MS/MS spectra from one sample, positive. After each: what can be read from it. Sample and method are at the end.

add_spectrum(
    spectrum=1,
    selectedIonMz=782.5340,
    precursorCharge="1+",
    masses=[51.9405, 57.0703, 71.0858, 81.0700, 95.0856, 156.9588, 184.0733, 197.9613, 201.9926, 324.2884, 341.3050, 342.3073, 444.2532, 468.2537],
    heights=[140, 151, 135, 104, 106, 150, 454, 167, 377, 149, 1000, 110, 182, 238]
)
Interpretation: Ion formula probably C43H77NO9P+. Confidence 0.51. Observed at 510 s.
Peak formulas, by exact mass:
- 57.0703 C4H9+
- 71.0858 C5H11+
- 81.0700 C6H9+
- 95.0856 C7H11+
- 184.0733 C5H15NO4P+
- 324.2884 C20H38NO2+
- 341.3050 C21H41O3+

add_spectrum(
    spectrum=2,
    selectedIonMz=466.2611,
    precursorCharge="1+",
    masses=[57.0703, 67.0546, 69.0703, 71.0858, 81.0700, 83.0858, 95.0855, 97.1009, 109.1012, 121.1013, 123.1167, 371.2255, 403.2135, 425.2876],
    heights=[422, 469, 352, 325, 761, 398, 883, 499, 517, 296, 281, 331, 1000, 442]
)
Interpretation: Fragments with one fitting formula: 123.1167 C9H15+, 121.1013 C9H13+, 109.1012 C8H13+, 97.1009 C7H13+, 95.0855 C7H11+, 83.0858 C6H11+, 81.0700 C6H9+, 71.0858 C5H11+, 69.0703 C5H9+, 67.0546 C5H7+, 57.0703 C4H9+. No formula scored well. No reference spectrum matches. Observed at 511 s.

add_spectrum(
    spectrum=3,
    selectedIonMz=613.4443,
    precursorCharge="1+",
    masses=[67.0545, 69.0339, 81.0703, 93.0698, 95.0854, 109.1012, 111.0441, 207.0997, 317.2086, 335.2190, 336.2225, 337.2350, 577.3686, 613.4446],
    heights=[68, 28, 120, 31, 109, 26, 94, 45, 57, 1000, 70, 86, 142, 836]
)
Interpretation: Ion formula probably C36H62NaO6+. Confidence 0.68. Observed at 502 s.
Peak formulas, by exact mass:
- 67.0545 C5H7+
- 81.0703 C6H9+
- 95.0854 C7H11+
- 111.0441 C6H7O2+
- 207.0997 C10H16NaO3+
- 317.2086 C18H30NaO3+
- 335.2190 C18H32NaO4+
- 337.2350 C18H34NaO4+
- 613.4446 C36H62NaO6+ precursor

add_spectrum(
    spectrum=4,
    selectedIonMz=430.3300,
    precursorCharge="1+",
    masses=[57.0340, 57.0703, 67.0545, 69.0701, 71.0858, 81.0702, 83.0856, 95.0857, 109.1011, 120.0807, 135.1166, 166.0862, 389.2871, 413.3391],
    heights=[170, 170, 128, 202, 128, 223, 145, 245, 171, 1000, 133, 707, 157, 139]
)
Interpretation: Tentatively the lipid FA 18:1 amide of phenylalanine (C27H43NO3, [M+H]+). Confidence 0.59. Observed at 500 s.
Peak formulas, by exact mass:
- 57.0340 C3H5O+
- 57.0703 C4H9+
- 67.0545 C5H7+
- 69.0701 C5H9+
- 71.0858 C5H11+
- 81.0702 C6H9+
- 83.0856 C6H11+
- 95.0857 C7H11+
- 109.1011 C8H13+
- 120.0807 C8H10N+
- 135.1166 C10H15+
- 166.0862 C9H12NO2+

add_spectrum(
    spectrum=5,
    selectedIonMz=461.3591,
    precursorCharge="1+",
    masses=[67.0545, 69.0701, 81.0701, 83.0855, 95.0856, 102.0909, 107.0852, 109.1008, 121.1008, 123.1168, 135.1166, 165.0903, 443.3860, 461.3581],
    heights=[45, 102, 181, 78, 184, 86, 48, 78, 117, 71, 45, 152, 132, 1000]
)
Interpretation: Fragments with one fitting formula: 135.1166 C10H15+, 123.1168 C9H15+, 121.1008 C9H13+, 109.1008 C8H13+, 107.0852 C8H11+, 95.0856 C7H11+, 83.0855 C6H11+, 81.0701 C6H9+, 69.0701 C5H9+, 67.0545 C5H7+. Tentative formulas, best first: C24H49N2O6+ 0.14. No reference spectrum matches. Observed at 512 s.

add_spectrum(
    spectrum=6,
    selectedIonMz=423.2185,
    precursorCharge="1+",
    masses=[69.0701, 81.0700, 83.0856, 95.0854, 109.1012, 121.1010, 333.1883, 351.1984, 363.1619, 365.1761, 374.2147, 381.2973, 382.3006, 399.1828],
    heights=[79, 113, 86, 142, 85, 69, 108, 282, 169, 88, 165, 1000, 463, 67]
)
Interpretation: Fragments with one fitting formula: 121.1010 C9H13+, 109.1012 C8H13+, 95.0854 C7H11+, 83.0856 C6H11+, 81.0700 C6H9+, 69.0701 C5H9+. No formula scored well. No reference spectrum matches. Observed at 510 s.

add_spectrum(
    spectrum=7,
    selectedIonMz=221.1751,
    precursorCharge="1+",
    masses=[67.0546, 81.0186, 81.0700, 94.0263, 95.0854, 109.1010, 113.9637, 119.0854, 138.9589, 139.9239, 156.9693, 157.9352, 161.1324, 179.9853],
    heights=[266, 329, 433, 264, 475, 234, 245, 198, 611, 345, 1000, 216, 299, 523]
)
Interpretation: No formula scored well. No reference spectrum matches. Observed at 498 s.

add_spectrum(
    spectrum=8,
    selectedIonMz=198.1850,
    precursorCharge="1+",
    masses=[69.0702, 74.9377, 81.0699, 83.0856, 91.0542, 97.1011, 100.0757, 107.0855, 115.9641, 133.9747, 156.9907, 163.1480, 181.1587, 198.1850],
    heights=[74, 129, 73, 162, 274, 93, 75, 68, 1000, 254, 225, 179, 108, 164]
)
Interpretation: Ion formula C12H24NO+; adduct and structure open. Some main peaks are unassigned, so the spectrum may be mixed. Observed at 498 s.

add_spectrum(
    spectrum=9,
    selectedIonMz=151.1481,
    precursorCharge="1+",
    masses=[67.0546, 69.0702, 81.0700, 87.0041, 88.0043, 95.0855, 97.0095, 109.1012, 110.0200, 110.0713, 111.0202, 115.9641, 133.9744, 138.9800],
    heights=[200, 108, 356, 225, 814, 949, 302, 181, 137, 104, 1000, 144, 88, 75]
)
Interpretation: Ion formula probably C11H19+. The call may need more than this one scan. Some main peaks are unassigned, so the spectrum may be mixed. Observed at 509 s.

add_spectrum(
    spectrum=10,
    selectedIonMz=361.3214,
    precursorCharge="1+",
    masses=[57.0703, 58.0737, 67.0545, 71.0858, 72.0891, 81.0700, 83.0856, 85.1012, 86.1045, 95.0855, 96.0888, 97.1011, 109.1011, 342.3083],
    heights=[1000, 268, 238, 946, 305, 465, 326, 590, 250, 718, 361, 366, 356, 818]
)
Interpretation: Fragments with one fitting formula: 109.1011 C8H13+, 97.1011 C7H13+, 95.0855 C7H11+, 85.1012 C6H13+, 83.0856 C6H11+, 81.0700 C6H9+, 71.0858 C5H11+, 67.0545 C5H7+, 57.0703 C4H9+. No formula scored well. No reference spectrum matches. Observed at 510 s.

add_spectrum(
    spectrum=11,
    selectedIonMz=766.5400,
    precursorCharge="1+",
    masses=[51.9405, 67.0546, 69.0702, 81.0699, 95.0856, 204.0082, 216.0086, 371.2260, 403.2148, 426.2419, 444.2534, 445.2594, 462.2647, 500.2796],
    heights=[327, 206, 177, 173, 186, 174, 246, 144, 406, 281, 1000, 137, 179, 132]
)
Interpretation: Fragments with one fitting formula: 95.0856 C7H11+, 81.0699 C6H9+, 69.0702 C5H9+, 67.0546 C5H7+. No formula scored well. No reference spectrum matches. Observed at 510 s.

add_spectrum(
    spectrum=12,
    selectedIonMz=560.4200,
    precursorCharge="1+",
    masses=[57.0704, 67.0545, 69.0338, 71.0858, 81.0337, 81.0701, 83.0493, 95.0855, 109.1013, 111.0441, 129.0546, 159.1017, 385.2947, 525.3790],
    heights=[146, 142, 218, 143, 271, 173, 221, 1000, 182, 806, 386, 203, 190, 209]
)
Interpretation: Fragments with one fitting formula: 159.1017 C8H15O3+, 129.0546 C6H9O3+, 111.0441 C6H7O2+, 109.1013 C8H13+, 95.0855 C7H11+, 83.0493 C5H7O+, 81.0701 C6H9+, 81.0337 C5H5O+, 71.0858 C5H11+, 69.0338 C4H5O+, 67.0545 C5H7+, 57.0704 C4H9+. No formula scored well. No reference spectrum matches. Observed at 504 s.

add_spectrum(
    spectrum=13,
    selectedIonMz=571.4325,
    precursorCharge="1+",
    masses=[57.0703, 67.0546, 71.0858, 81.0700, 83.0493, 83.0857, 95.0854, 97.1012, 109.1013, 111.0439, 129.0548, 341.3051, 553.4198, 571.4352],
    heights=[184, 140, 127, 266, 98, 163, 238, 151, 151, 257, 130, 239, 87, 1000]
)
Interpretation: Tentative formulas, best first: C31H59N2O7+ 0.53. The first would be C31H58N2O7 as [M+H]+. Under C31H59N2O7+: main product ions: 553.4198 C31H57N2O6+, 341.3051 C21H41O3+, 129.0548 C6H9O3+, 111.0439 C6H7O2+, 109.1013 C8H13+, 97.1012 C7H13+, 95.0854 C7H11+, 83.0857 C6H11+, 83.0493 C5H7O+, 81.0700 C6H9+, 71.0858 C5H11+, 67.0546 C5H7+, 57.0703 C4H9+. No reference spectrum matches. Observed at 507 s.

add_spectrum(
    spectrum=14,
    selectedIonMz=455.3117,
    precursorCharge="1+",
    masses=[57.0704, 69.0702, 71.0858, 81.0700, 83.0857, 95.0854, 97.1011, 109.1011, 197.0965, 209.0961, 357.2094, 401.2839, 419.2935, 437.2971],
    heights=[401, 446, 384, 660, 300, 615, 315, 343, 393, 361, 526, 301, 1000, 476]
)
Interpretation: Fragments with one fitting formula: 109.1011 C8H13+, 97.1011 C7H13+, 95.0854 C7H11+, 83.0857 C6H11+, 81.0700 C6H9+, 71.0858 C5H11+, 69.0702 C5H9+, 57.0704 C4H9+. No formula scored well. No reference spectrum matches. Observed at 507 s.

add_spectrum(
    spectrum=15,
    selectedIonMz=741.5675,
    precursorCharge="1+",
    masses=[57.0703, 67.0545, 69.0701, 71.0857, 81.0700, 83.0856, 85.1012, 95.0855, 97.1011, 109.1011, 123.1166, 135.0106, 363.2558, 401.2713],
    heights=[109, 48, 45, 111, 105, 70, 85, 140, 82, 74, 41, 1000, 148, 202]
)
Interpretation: Fragments with one fitting formula: 109.1011 C8H13+, 97.1011 C7H13+, 95.0855 C7H11+, 85.1012 C6H13+, 83.0856 C6H11+, 81.0700 C6H9+, 71.0857 C5H11+, 57.0703 C4H9+. No formula scored well. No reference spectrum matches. Observed at 510 s.

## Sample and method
Source: Mus musculus
Acquired on: Q Exactive
Preparation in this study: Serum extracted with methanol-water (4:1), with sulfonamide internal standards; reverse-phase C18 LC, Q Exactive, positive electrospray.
Study design: Mouse serum metabolomics comparing sleep-deprived mice with controls. Serum was collected at necropsy and analysed by untargeted LC-MS/MS in positive mode.
Extract: methanol-water (4:1)
Material: serum
Strain: C57BL/6N
Method: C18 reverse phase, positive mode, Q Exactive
Treatment: sleep deprivation
Study: ONR Primary - plasma
Repository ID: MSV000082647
